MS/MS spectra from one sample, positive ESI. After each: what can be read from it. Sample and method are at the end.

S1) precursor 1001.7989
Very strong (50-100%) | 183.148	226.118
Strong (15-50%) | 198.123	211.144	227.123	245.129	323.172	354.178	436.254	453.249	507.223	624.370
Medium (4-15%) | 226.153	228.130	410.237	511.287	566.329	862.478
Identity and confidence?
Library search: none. No confident formula. Elutes at 5.0 min.

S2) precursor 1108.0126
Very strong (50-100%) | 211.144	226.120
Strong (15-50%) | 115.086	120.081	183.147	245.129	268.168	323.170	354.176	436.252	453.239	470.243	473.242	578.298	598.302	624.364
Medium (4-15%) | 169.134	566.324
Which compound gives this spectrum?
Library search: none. No confident formula. Small ions: 169.134 C9H17N2O+, 120.081 C8H10N+, 115.086 C5H11N2O+. Elutes at 5.0 min.

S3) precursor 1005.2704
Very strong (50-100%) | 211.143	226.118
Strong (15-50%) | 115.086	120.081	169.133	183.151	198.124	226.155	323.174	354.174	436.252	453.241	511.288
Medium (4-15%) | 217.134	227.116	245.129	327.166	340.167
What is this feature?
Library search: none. No confident formula. Small ions: 120.081 C8H10N+, 115.086 C5H11N2O+. Elutes at 5.0 min.

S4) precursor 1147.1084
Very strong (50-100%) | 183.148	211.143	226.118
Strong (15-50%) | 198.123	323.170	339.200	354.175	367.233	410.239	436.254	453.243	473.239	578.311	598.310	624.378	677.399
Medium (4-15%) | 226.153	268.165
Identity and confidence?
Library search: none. No confident formula. Elutes at 5.0 min.

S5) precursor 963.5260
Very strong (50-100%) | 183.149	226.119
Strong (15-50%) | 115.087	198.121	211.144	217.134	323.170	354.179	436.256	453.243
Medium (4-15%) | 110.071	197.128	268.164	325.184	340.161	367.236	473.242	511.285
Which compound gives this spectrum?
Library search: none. No confident formula. Small ions: 115.087 C5H11N2O+, 110.071 C5H8N3+. Elutes at 5.1 min.

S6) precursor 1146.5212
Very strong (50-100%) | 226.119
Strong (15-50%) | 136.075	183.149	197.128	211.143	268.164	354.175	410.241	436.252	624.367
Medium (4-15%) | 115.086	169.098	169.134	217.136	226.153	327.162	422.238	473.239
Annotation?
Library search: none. No confident formula. Small ions: 169.134 C9H17N2O+, 115.086 C5H11N2O+. Elutes at 5.1 min.

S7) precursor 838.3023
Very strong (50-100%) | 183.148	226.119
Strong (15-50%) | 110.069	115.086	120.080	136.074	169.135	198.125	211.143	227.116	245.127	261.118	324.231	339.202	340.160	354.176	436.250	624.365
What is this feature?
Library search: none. No confident formula. Small ions: 120.080 C8H10N+, 115.086 C5H11N2O+. Elutes at 5.1 min.

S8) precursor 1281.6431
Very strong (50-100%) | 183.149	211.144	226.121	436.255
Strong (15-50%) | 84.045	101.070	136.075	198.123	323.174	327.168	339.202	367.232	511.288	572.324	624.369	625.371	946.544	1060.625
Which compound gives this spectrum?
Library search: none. No confident formula. Small ions: 101.070 C4H9N2O+, 84.045 C4H6NO+. Elutes at 5.1 min.

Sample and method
Source: Homo sapiens
Instrument: maXis
Sample: extract: methanol-water (4:1); clinical group: healthy; method: positive ESI, C18 RP-UPLC, maXis Impact, 5 uL injection; material: breast milk
